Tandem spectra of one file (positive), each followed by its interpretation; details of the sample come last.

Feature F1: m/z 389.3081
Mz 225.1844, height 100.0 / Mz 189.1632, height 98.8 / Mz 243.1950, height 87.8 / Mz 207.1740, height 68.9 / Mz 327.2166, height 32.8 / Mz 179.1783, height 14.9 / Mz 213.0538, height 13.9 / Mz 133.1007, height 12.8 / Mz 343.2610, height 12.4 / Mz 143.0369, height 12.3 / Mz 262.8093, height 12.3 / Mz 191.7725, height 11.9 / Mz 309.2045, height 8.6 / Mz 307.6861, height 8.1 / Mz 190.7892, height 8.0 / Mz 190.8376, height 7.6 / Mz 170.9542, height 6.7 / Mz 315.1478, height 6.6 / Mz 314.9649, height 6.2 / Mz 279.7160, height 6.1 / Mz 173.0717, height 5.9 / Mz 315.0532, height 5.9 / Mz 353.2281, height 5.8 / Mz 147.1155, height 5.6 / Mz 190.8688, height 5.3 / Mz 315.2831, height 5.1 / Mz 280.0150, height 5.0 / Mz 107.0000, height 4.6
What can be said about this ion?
Ranked ion formulas (unconfirmed): C22H45O3S+, score 0.38. Retention time: 9.7 min.

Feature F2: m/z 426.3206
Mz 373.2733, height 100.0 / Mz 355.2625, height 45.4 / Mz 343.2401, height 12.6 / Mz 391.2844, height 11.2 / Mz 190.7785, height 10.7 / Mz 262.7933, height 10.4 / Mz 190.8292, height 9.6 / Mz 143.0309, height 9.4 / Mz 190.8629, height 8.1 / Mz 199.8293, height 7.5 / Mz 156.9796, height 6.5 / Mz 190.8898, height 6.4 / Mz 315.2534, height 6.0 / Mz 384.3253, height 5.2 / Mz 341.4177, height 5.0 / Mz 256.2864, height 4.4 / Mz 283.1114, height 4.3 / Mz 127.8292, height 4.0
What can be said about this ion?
[M+NH4]+ of C24H40O5; a weak lead is cholic acid, CC(CCC(=O)O)C1CCC2C3C(O)CC4CC(O)CCC4(C)C3CC(O)C12C or something close to it. Likely class: Steroids and steroid derivatives. Retention time: 9.3 min.
Ranked candidates for C24H40O5 [M+NH4]+: Muricholic acid, CC(CCC(=O)O)C1CCC2C3C(O)C(O)C4CC(O)CCC4(C)C3CCC12C, p=29%; cholic acid, CC(CCC(=O)O)C1CCC2C3C(O)CC4CC(O)CCC4(C)C3CC(O)C12C, p=8%; 1,3,12-Trihydroxycholan-24-oic acid, CC(CCC(=O)O)C1CCC2C3CCC4CC(O)CC(O)C4(C)C3CC(O)C12C, p=6%; 3a,4b,7a-trihydroxy-5b-cholanoic acid, CC(CCC(=O)O)C1CCC2C3C(O)CC4C(O)C(O)CCC4(C)C3CCC12C, p=3%; other, p=54%
Peak assignments: 315.2534 C18H35O4+; 355.2625 C24H35O2+; 373.2733 C24H37O3+; 391.2844 C24H39O4+

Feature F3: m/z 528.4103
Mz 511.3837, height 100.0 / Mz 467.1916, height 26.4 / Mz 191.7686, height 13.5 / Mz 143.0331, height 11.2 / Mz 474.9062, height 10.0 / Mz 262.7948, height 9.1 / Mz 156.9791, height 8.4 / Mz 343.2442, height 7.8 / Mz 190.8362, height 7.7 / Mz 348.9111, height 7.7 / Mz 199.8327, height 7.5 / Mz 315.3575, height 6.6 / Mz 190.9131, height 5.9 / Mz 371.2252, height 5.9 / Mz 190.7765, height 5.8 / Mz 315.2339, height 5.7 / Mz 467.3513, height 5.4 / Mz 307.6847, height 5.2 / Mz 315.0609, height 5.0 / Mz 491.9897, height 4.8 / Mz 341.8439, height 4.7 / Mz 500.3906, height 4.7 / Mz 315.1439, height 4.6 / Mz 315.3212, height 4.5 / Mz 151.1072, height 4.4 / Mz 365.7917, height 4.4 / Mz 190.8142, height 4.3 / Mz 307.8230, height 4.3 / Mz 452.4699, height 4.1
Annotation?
Tentative composition C26H58NO9+. The call may need more than this one scan. Retention time: 10.7 min.
Ranked candidates for C26H54O9 [M+NH4]+: CCCCCCCCCCOCCOCCOCCOCCOCCOCCOCCOCCO, p=35%; other, p=65%
Peak assignments: 511.3837 C26H55O9+

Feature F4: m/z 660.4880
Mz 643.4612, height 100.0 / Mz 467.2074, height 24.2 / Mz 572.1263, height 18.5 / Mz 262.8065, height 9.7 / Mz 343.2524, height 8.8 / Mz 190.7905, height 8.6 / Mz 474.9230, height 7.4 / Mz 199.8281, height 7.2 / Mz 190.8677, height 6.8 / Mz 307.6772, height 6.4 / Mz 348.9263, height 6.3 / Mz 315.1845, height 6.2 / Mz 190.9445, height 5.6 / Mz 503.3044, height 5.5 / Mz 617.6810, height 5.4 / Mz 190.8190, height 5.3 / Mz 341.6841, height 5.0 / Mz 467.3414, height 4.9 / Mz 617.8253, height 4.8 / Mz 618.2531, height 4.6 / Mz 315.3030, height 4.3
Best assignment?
Ranked ion formulas (unconfirmed): C45H62N3O+, score 0.25. Mass differences fit NH3 to 643.4612. Retention time: 10.6 min.

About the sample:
Organism or sample type: Homo sapiens
Acquired on: LTQ Orbitrap
This injection: material: urine; treatment: blueberry (Vaccinium corymbosum) supplement; time: 24 h; method: positive ionization, DDA, LTQ Orbitrap
Data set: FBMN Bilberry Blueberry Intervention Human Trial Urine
